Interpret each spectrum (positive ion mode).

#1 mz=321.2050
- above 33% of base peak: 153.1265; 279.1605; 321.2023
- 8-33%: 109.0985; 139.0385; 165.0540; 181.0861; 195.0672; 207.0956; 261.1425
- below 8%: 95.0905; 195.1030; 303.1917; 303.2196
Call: Best ion formula, uncertain: C19H29O4+. Eluted at 5.3 min.
Annotated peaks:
- 321.2023 C19H29O4+ (precursor)
- 303.1917 C19H27O3+ loss of H2O
- 279.1605 C16H23O4+ loss of C3H6
- 181.0861 C10H13O3+
- 165.0540 C9H9O3+
- 153.1265 C10H17O+
- 139.0385 C7H7O3+

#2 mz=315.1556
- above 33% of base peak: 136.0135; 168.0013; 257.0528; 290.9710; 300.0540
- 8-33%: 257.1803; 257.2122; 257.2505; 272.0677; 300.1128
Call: Best ion formula, uncertain: C15H19N6O2+. Eluted at 4.9 min.

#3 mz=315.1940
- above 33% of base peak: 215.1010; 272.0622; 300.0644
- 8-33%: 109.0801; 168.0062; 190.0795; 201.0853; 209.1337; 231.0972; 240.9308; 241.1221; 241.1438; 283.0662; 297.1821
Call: The ion is C20H27O3+. A better scan would help confirm this. Much of the strong signal is not assigned to this ion. Eluted at 4.8 min.

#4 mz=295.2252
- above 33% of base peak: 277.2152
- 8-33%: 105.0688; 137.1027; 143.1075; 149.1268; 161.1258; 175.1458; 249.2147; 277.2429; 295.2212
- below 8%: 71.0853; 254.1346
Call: Best ion formula, uncertain: C18H31O3+. Eluted at 5.0 min.
Annotated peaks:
- 277.2152 C18H29O2+ loss of H2O
- 143.1075 C8H15O2+
- 105.0688 C8H9+
- 71.0853 C5H11+
Chance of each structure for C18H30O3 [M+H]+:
- OPC-8, CCC=CCC1C(=O)CCC1CCCCCCCC(=O)O (0.10)
- none of these (0.90)

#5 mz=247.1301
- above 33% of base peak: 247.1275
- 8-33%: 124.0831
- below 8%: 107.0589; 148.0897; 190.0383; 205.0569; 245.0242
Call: The ion is C13H20NaO3+. This ion alone may not settle the call. Eluted at 4.8 min.

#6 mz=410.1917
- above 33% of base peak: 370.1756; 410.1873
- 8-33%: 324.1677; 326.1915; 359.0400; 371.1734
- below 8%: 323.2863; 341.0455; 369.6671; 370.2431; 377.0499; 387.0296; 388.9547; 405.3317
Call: Best ion formula, uncertain: C22H29NNaO5+. This ion alone may not settle the call. Eluted at 4.7 min.

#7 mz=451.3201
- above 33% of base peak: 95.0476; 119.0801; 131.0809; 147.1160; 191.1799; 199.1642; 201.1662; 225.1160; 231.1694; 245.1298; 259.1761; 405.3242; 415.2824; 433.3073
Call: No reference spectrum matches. Formula: undetermined. Neutral losses: H2O to 433.3073. Small ions: 119.0801 C4H11N2O2+. Eluted at 4.7 min.

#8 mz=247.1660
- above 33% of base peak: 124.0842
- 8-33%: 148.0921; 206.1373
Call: Best ion formula, uncertain: C12H19N6+. A better scan would help confirm this. Much of the strong signal is not assigned to this ion. Eluted at 5.0 min.

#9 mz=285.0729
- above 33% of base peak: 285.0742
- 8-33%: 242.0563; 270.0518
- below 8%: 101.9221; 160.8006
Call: Best ion formula, uncertain: C16H13O5+. Eluted at 4.6 min.
Chance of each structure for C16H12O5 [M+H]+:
- Acacetin, COc1ccc(-c2cc(=O)c3c(O)cc(O)cc3o2)cc1 (0.27)
- none of these (0.73)

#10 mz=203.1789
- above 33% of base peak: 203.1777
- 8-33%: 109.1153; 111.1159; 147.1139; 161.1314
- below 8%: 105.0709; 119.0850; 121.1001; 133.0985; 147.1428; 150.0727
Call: The ion is C15H23+. Eluted at 4.6 min.

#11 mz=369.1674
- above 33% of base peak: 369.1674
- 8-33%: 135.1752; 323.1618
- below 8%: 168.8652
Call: The ion is C20H26NaO5+. This ion alone may not settle the call. Eluted at 4.6 min.

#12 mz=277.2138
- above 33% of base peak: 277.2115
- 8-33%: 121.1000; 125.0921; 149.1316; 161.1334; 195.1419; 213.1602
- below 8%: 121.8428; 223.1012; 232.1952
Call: Best ion formula, uncertain: C16H30NaO2+. This ion alone may not settle the call. Eluted at 5.5 min.
Annotated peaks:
- 277.2115 C16H30NaO2+ (precursor)
- 149.1316 C11H17+
- 125.0921 C6H14NaO+
- 121.1000 C9H13+

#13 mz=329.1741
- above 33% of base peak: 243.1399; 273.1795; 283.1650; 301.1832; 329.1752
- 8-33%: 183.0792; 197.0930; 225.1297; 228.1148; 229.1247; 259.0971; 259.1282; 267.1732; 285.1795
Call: Best ion formula, uncertain: C20H25O4+. Eluted at 4.6 min.

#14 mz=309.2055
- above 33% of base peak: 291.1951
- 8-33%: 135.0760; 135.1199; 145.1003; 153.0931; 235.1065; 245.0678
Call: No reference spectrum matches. Candidate ion formulas, none certain: C18H29O4+ (score 0.79, explains 42%). Top candidate: [M+H]+ of C18H28O4. Under C18H29O4+: assigned ions: 291.1951 C18H27O3+, 145.1003 C11H13+. Neutral losses: H2O to 291.1951. Eluted at 4.5 min.

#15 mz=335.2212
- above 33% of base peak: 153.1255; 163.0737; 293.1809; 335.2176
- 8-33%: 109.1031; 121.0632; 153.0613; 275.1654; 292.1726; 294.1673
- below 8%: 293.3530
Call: Best ion formula, uncertain: C20H31O4+. A better scan would help confirm this. Eluted at 5.7 min.
Annotated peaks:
- 335.2176 C20H31O4+ (precursor)
- 275.1654 C17H23O3+ loss of C3H8O
- 163.0737 C10H11O2+
- 153.1255 C10H17O+
- 121.0632 C8H9O+

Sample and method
Organism: Rosmarinus officinalis
Acquired on: Maxis II qTOF
Study design: 3D molecular cartography of a rosemary plant, mapping metabolite distribution across plant zones and organs (leaf, stem, flower). Samples were taken from numbered zones of one plant, with solvent blanks included.
Sample: material: flower; setting: plant zone 5; method: Maxis II qTOF
Project: Rosmarinus officinalis - Rosemary plant - 3D molecular cartography
Repository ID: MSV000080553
